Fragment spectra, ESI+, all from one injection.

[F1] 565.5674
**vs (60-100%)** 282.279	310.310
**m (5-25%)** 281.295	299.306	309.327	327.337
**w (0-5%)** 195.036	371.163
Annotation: The ion is C36H73N2O2+. tR 37.2 min.

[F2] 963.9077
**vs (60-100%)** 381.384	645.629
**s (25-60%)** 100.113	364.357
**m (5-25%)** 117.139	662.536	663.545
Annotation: Fragments with one fitting formula: 117.139 C6H17N2+, 100.113 C6H14N+. tR 37.4 min.

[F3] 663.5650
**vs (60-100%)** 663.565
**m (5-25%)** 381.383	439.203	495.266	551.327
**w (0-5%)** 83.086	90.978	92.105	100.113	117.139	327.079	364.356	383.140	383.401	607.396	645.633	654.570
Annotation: Fragments with one fitting formula: 117.139 C6H17N2+, 100.113 C6H14N+. tR 37.7 min.

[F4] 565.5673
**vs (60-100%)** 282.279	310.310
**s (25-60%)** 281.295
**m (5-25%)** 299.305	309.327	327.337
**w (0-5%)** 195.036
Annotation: The ion is C36H73N2O2+. tR 37.8 min.

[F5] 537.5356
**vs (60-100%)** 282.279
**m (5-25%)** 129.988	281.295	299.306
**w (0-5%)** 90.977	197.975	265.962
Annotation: The ion is C34H69N2O2+. tR 37.9 min.

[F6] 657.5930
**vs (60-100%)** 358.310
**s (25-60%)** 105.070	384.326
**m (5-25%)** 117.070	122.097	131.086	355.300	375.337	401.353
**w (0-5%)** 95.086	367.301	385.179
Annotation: Tentative composition C42H77N2O3+. tR 38.0 min.

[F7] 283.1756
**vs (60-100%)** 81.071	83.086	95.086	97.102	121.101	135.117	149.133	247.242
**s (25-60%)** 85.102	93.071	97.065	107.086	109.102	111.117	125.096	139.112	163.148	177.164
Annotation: Likely Hexaethylene glycol, OCCOCCOCCOCCOCCOCCO (C12H26O7, [M+H]+). Confidence 0.84. tR 38.3 min.
Possible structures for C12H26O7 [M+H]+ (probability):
Hexaethylene glycol, OCCOCCOCCOCCOCCOCCO 0.84
none of these 0.16
Assigned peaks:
m/z 149.133 C11H17+
m/z 139.112 C9H15O+
m/z 135.117 C10H15+
m/z 125.096 C8H13O+
m/z 121.101 C9H13+
m/z 111.117 C8H15+
m/z 109.102 C8H13+
m/z 107.086 C8H11+
m/z 97.102 C7H13+
m/z 97.065 C6H9O+
m/z 95.086 C7H11+
m/z 93.071 C7H9+
m/z 85.102 C6H13+
m/z 83.086 C6H11+
m/z 81.071 C6H9+

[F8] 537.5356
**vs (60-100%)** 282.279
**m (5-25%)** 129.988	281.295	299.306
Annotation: The ion is C34H69N2O2+. tR 38.3 min.

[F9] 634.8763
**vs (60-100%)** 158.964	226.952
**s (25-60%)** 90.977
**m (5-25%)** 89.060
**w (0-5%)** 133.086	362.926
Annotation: Reads as inorganic or metal-containing ion. Confidence 0.80. tR 38.4 min.

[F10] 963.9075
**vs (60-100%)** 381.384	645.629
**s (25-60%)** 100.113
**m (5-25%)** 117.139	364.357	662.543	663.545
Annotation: Fragments with one fitting formula: 117.139 C6H17N2+, 100.113 C6H14N+. tR 38.6 min.

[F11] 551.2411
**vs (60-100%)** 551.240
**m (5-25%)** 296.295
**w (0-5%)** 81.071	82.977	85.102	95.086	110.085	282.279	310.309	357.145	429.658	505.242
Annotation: Fragments with one fitting formula: 95.086 C7H11+, 85.102 C6H13+, 81.071 C6H9+. tR 38.6 min.

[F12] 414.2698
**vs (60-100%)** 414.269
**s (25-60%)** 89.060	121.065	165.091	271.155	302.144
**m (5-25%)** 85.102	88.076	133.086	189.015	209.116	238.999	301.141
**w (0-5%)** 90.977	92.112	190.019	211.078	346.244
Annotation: Tentative composition C18H40NO9+. The call may need more than this one scan. tR 38.7 min.

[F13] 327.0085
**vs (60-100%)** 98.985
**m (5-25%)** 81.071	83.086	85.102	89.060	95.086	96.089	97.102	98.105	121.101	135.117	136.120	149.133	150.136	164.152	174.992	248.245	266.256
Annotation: C9H19Cl3O4P+; most likely C9H18Cl3O4P as [M+H]+. No structure assigned. tR 38.7 min.

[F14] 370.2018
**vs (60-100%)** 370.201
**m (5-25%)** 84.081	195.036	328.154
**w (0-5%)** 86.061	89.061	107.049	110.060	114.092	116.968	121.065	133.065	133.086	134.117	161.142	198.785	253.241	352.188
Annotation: Fragments with one fitting formula: 133.086 C6H13O3+, 114.092 C6H12NO+, 110.060 C6H8NO+, 89.061 C4H9O2+, 86.061 C4H8NO+, 84.081 C5H10N+. Commonly read as 89.061 (polyethylene glycol unit), 84.081 (lysine or pipecolate immonium), though other structures fit. tR 39.1 min.

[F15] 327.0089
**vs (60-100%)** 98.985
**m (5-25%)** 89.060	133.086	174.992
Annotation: Tentative composition C9H19Cl3O4P+. tR 39.2 min.

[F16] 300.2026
**vs (60-100%)** 89.060	133.086
**m (5-25%)** 130.939	164.920	177.112	276.968	283.175
**w (0-5%)** 84.916	92.105	284.334	286.024
Annotation: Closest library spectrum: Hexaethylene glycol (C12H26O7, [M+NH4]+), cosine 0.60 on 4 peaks; too weak to name it. Fragments with one fitting formula: 89.060 C4H9O2+. Commonly read as 89.060 (polyethylene glycol unit), though other structures fit. tR 39.3 min.

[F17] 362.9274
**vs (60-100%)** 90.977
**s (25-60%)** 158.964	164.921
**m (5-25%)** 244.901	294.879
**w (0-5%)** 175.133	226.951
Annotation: Reads as inorganic or metal-containing ion. Confidence 0.80. tR 39.4 min.

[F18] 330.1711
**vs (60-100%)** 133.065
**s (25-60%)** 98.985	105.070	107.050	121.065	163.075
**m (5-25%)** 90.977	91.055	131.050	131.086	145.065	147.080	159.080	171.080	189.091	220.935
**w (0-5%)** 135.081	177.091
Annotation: Tentatively c1cc(OCC2CO2)ccc1Cc1ccc(OCC2CO2)cc1 or a related isomer (C19H20O4, [M+NH4]+). Confidence 0.57. tR 39.5 min.
Possible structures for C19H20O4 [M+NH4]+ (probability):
c1cc(OCC2CO2)ccc1Cc1ccc(OCC2CO2)cc1 0.18
c1ccc(OCC2CO2)c(Cc2ccccc2OCC2CO2)c1 0.12
c1ccc(OCC2CO2)c(Cc2ccc(OCC3CO3)cc2)c1 0.07
none of these 0.63
Assigned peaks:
m/z 189.091 C12H13O2+
m/z 163.075 C10H11O2+
m/z 159.080 C11H11O+
m/z 145.065 C10H9O+
m/z 135.081 C9H11O+
m/z 133.065 C9H9O+
m/z 131.086 C10H11+
m/z 131.050 C9H7O+
m/z 121.065 C8H9O+
m/z 107.050 C7H7O+
m/z 105.070 C8H9+
m/z 91.055 C7H7+

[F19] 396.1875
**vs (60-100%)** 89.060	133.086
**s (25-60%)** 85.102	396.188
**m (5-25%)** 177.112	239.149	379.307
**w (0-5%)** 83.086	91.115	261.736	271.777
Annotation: Fragments with one fitting formula: 133.086 C6H13O3+, 89.060 C4H9O2+, 85.102 C6H13+. Commonly read as 133.086 (polyethylene glycol unit), 89.060 (polyethylene glycol unit), though other structures fit. tR 39.6 min.

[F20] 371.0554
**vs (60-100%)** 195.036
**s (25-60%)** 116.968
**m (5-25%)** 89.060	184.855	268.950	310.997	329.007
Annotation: Reads as metal adduct ion. Confidence 0.78. tR 39.7 min.

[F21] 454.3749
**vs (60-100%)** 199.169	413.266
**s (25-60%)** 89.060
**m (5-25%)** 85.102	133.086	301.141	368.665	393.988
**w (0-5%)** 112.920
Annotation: Fragments with one fitting formula: 133.086 C6H13O3+, 89.060 C4H9O2+, 85.102 C6H13+. Commonly read as 89.060 (polyethylene glycol unit), though other structures fit. tR 40.3 min.

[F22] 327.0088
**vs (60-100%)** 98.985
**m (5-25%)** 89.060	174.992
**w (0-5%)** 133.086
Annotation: Tentative composition C9H19Cl3O4P+. tR 40.4 min.

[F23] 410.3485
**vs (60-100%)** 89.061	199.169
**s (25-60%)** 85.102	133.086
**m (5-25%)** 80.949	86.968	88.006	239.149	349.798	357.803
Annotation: Tentative composition C21H48NO6+. Confidence 0.66. tR 40.6 min.
Possible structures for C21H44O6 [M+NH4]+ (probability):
2-[2-[2-[2-(2-undecoxyethoxy)ethoxy]ethoxy]ethoxy]ethanol, CCCCCCCCCCCOCCOCCOCCOCCOCCO 0.07
CCCCCCCC(C)CCOCCOCCOCCOCCOCCO 0.07
none of these 0.86
Assigned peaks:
m/z 199.169 C12H23O2+
m/z 85.102 C6H13+

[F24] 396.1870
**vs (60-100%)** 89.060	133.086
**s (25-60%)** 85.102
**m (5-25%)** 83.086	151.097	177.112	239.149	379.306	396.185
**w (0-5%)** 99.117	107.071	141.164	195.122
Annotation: Fragments with one fitting formula: 89.060 C4H9O2+, 85.102 C6H13+, 83.086 C6H11+. Commonly read as 89.060 (polyethylene glycol unit), though other structures fit. tR 40.6 min.

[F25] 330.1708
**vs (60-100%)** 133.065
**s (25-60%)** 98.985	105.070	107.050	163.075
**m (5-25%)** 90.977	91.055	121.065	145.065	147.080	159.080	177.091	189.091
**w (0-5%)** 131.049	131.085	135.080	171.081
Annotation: Tentatively c1cc(OCC2CO2)ccc1Cc1ccc(OCC2CO2)cc1 or a related isomer (C19H20O4, [M+NH4]+). Confidence 0.57. tR 40.7 min.
Possible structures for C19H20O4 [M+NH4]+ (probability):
c1cc(OCC2CO2)ccc1Cc1ccc(OCC2CO2)cc1 0.18
c1ccc(OCC2CO2)c(Cc2ccccc2OCC2CO2)c1 0.12
c1ccc(OCC2CO2)c(Cc2ccc(OCC3CO3)cc2)c1 0.07
none of these 0.63
Assigned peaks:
m/z 189.091 C12H13O2+
m/z 177.091 C11H13O2+
m/z 171.081 C12H11O+
m/z 163.075 C10H11O2+
m/z 159.080 C11H11O+
m/z 147.080 C10H11O+
m/z 145.065 C10H9O+
m/z 133.065 C9H9O+
m/z 131.049 C9H7O+
m/z 121.065 C8H9O+
m/z 107.050 C7H7O+
m/z 105.070 C8H9+
m/z 91.055 C7H7+

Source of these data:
Species: Homo sapiens
Instrument: Exactive (Thermo Scientific)
Material: hepatoma cells
Extract: chloroform/methanol
Strain: HepG2
Treatment: palmitate
Study: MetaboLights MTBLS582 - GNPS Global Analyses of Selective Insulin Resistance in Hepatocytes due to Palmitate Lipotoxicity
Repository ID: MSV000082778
